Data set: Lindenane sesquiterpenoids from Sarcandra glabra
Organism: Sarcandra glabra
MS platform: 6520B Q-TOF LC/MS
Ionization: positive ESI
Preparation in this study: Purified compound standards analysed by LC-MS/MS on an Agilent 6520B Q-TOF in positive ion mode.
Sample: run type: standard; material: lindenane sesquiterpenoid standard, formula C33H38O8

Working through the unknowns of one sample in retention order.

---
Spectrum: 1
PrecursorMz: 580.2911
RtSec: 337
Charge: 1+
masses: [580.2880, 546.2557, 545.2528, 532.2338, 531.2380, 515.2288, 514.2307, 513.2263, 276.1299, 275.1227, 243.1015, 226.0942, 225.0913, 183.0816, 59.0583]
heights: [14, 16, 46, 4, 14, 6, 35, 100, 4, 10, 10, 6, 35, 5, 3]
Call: Ion C33H42NO8+, likely [M+NH4]+ of C33H38O8; structure open. Class: Prenol lipids.
Peak formulas, by exact mass: 183.0816 = C13H11O+ | 225.0913 = C15H13O2+ | 243.1015 = C15H15O3+ | 513.2263 = C32H33O6+ | 531.2380 = C32H35O7+ | 532.2338 = C31H34NO7+ | 545.2528 = C33H37O7+ | 580.2880 = C33H42NO8+ (precursor)

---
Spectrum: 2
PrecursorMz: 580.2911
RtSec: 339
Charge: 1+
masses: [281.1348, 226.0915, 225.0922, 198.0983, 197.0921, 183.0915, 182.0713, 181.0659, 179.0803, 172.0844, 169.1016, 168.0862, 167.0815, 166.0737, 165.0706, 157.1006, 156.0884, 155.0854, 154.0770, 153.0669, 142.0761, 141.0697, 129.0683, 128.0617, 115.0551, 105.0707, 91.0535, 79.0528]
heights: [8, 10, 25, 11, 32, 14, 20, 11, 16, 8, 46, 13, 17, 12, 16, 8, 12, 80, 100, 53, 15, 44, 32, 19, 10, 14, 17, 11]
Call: Ion C33H42NO8+, likely [M+NH4]+ of C33H38O8; structure open. Class: Prenol lipids. This scan alone may not settle the call.
Peak formulas, by exact mass: 91.0535 = C7H7+ | 105.0707 = C8H9+ | 115.0551 = C9H7+ | 128.0617 = C10H8+• | 141.0697 = C11H9+ | 154.0770 = C12H10+• | 155.0854 = C12H11+ | 157.1006 = C12H13+ | 165.0706 = C13H9+ | 168.0862 = C5H14NO5+ | 169.1016 = C13H13+ | 181.0659 = C13H9O+ | 182.0713 = C13H10O+• | 225.0922 = C15H13O2+ | 226.0915 = C7H16NO7+

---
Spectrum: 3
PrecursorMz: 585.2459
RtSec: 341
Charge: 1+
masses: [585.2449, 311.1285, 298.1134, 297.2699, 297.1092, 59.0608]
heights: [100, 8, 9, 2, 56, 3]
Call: Ion C33H38NaO8+, likely [M+Na]+ of C33H38O8; structure open. Class: Prenol lipids. This ion alone may not settle the call.
Peak formulas, by exact mass: 297.1092 = C16H18NaO4+ | 311.1285 = C19H19O4+ | 585.2449 = C33H38NaO8+ (precursor)

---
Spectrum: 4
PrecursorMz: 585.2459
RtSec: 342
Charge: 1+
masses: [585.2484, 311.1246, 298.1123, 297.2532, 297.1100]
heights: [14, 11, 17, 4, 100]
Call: Best ion formula, uncertain: C33H38NaO8+.
Possible structures for C33H38O8 [M+Na]+ (probability): CC(C)=CCC1=C(OC(=O)C2=CC3CC4C(C)(C)OC(CC=C(C)C)(C3=O)C24O)C(=O)C2=C(C=CC(C)(C)O2)C1=O (7%) | CC(C)=CCC1=C(OC23C(C(=O)O)=CC4CC2C(C)(C)OC3(CC=C(C)C)C4=O)C(=O)C2=C(C=CC(C)(C)O2)C1=O (3%) | CC(C)=CCC1C(=O)C2=C(OC(C)(C)C=C2)C(=O)C12OC(=O)C1=CC3CC4C(C)(C)OC(CC=C(C)C)(C3=O)C14O2 (in silico) (3%) | not listed (87%)
Peak formulas, by exact mass: 311.1246 = C17H20NaO4+ | 585.2484 = C33H38NaO8+ (precursor)

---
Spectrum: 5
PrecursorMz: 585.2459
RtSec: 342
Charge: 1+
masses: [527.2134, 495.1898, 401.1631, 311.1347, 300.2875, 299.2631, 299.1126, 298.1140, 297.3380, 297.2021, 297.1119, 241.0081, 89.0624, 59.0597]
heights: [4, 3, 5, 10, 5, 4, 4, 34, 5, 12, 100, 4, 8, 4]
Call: Ion C33H38NaO8+, likely [M+Na]+ of C33H38O8; structure open. This ion alone may not settle the call.

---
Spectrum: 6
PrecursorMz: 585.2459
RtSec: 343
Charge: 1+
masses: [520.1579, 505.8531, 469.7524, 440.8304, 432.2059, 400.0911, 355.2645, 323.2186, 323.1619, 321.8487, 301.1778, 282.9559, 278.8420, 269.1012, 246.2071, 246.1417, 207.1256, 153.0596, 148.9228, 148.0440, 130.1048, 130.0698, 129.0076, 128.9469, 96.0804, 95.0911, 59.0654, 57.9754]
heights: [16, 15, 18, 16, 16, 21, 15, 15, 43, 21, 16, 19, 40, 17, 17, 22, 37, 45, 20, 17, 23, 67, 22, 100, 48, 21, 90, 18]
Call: Ion formula C33H38NaO8+; adduct and structure open. This ion alone may not settle the call. Much of the strong signal is not assigned to this ion.

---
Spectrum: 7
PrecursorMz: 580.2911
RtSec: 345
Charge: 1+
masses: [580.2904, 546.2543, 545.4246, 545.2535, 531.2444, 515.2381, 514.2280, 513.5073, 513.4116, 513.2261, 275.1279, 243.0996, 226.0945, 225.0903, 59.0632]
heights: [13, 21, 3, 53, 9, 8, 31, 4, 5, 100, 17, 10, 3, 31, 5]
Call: Ion C33H42NO8+, likely [M+NH4]+ of C33H38O8; structure open. Class: Prenol lipids.
Peak formulas, by exact mass: 225.0903 = C15H13O2+ | 275.1279 = C16H19O4+ | 513.2261 = C32H33O6+ | 545.2535 = C33H37O7+ | 580.2904 = C33H42NO8+ (precursor)

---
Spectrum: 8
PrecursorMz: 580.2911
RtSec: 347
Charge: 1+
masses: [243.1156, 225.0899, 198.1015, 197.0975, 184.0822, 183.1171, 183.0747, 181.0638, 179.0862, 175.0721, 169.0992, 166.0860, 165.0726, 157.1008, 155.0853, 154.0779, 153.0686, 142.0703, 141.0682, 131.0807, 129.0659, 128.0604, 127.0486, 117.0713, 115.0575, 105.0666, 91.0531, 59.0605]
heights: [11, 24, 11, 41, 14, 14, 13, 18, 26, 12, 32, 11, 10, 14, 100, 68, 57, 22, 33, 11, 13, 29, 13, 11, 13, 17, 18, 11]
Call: Ion C33H42NO8+, likely [M+NH4]+ of C33H38O8; structure open. Class: Prenol lipids. This scan alone may not settle the call.
Peak formulas, by exact mass: 91.0531 = C7H7+ | 154.0779 = C12H10+• | 155.0853 = C12H11+ | 157.1008 = C12H13+ | 166.0860 = C9H12NO2+ | 179.0862 = C14H11+ | 181.0638 = C13H9O+ | 183.1171 = C14H15+ | 184.0822 = C5H14NO6+ | 197.0975 = C14H13O+ | 225.0899 = C15H13O2+ | 243.1156 = C19H15+

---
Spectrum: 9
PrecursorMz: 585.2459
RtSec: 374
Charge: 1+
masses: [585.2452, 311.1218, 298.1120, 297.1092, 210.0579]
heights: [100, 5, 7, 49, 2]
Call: Best ion formula, uncertain: C33H38NaO8+.
Possible structures for C33H38O8 [M+Na]+ (probability): CC(C)=CCC1=C(OC(=O)C2=CC3CC4C(C)(C)OC(CC=C(C)C)(C3=O)C24O)C(=O)C2=C(C=CC(C)(C)O2)C1=O (6%) | CC(C)=CCC1=C(OC23C(C(=O)O)=CC4CC2C(C)(C)OC3(CC=C(C)C)C4=O)C(=O)C2=C(C=CC(C)(C)O2)C1=O (3%) | CC(C)=CCC1C(=O)C2=C(OC(C)(C)C=C2)C(=O)C12OC(=O)C1=CC3CC4C(C)(C)OC(CC=C(C)C)(C3=O)C14O2 (in silico) (3%) | not listed (88%)
Peak formulas, by exact mass: 297.1092 = C16H18NaO4+ | 585.2452 = C33H38NaO8+ (precursor)

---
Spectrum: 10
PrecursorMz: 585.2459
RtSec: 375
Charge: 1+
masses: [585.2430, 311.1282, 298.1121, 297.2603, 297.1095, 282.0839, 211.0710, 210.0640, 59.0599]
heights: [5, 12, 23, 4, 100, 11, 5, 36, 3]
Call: Best ion formula, uncertain: C33H38NaO8+.
Possible structures for C33H38O8 [M+Na]+ (probability): CC(C)=CCC1=C(OC(=O)C2=CC3CC4C(C)(C)OC(CC=C(C)C)(C3=O)C24O)C(=O)C2=C(C=CC(C)(C)O2)C1=O (6%) | CC(C)=CCC1=C(OC23C(C(=O)O)=CC4CC2C(C)(C)OC3(CC=C(C)C)C4=O)C(=O)C2=C(C=CC(C)(C)O2)C1=O (3%) | CC(C)=CCC1C(=O)C2=C(OC(C)(C)C=C2)C(=O)C12OC(=O)C1=CC3CC4C(C)(C)OC(CC=C(C)C)(C3=O)C14O2 (in silico) (3%) | not listed (88%)
Peak formulas, by exact mass: 210.0640 = C12H11NaO2+• | 297.1095 = C16H18NaO4+ | 311.1282 = C19H19O4+ | 585.2430 = C33H38NaO8+ (precursor)

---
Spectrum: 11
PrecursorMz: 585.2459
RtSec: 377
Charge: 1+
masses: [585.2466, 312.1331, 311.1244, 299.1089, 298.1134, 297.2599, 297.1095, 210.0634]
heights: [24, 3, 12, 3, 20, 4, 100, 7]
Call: Best ion formula, uncertain: C33H38NaO8+.
Possible structures for C33H38O8 [M+Na]+ (probability): CC(C)=CCC1=C(OC(=O)C2=CC3CC4C(C)(C)OC(CC=C(C)C)(C3=O)C24O)C(=O)C2=C(C=CC(C)(C)O2)C1=O (6%) | CC(C)=CCC1=C(OC23C(C(=O)O)=CC4CC2C(C)(C)OC3(CC=C(C)C)C4=O)C(=O)C2=C(C=CC(C)(C)O2)C1=O (3%) | CC(C)=CCC1C(=O)C2=C(OC(C)(C)C=C2)C(=O)C12OC(=O)C1=CC3CC4C(C)(C)OC(CC=C(C)C)(C3=O)C14O2 (in silico) (3%) | not listed (88%)
Peak formulas, by exact mass: 297.1095 = C16H18NaO4+ | 297.2599 = C22H33+ | 311.1244 = C17H20NaO4+ | 585.2466 = C33H38NaO8+ (precursor)

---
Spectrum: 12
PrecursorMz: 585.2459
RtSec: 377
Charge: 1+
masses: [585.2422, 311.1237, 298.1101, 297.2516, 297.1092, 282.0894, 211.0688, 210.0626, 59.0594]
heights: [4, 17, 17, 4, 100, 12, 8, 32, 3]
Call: Best ion formula, uncertain: C33H38NaO8+.
Possible structures for C33H38O8 [M+Na]+ (probability): CC(C)=CCC1=C(OC(=O)C2=CC3CC4C(C)(C)OC(CC=C(C)C)(C3=O)C24O)C(=O)C2=C(C=CC(C)(C)O2)C1=O (6%) | CC(C)=CCC1=C(OC23C(C(=O)O)=CC4CC2C(C)(C)OC3(CC=C(C)C)C4=O)C(=O)C2=C(C=CC(C)(C)O2)C1=O (3%) | CC(C)=CCC1C(=O)C2=C(OC(C)(C)C=C2)C(=O)C12OC(=O)C1=CC3CC4C(C)(C)OC(CC=C(C)C)(C3=O)C14O2 (in silico) (3%) | not listed (88%)
Peak formulas, by exact mass: 282.0894 = C17H14O4+• | 297.1092 = C16H18NaO4+ | 311.1237 = C17H20NaO4+ | 585.2422 = C33H38NaO8+ (precursor)

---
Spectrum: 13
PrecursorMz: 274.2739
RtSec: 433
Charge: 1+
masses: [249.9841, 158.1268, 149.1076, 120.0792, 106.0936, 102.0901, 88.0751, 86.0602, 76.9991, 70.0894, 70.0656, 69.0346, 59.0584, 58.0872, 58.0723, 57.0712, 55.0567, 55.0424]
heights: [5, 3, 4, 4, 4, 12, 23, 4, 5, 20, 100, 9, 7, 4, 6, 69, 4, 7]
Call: Best ion formula, uncertain: C16H36NO2+. This scan alone may not settle the call.
Peak formulas, by exact mass: 69.0346 = C4H5O+ | 70.0656 = C4H8N+ | 88.0751 = C4H10NO+ | 102.0901 = C5H12NO+

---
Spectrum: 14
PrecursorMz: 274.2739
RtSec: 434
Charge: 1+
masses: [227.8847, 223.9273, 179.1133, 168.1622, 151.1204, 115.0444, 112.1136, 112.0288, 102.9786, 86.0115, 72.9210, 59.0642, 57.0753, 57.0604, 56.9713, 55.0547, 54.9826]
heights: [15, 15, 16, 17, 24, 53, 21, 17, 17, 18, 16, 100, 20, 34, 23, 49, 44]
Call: Best ion formula, uncertain: C16H36NO2+. Much of the strong signal is not assigned to this ion.

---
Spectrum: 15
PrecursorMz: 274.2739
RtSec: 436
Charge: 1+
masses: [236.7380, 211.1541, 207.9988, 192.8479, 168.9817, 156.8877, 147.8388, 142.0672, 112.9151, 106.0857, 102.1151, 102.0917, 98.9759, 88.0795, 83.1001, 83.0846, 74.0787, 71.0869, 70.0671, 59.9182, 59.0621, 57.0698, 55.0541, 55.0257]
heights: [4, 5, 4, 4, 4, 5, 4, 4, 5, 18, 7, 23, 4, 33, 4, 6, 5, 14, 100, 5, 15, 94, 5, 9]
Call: Best ion formula, uncertain: C16H36NO2+. This scan alone may not settle the call.

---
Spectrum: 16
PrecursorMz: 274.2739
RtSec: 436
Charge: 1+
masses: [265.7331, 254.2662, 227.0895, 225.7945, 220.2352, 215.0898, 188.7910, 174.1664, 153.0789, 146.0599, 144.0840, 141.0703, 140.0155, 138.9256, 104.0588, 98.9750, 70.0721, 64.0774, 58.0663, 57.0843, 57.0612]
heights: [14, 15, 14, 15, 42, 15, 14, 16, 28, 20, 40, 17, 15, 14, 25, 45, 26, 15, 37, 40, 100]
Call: Best ion formula, uncertain: C16H36NO2+. Much of the strong signal is not assigned to this ion.
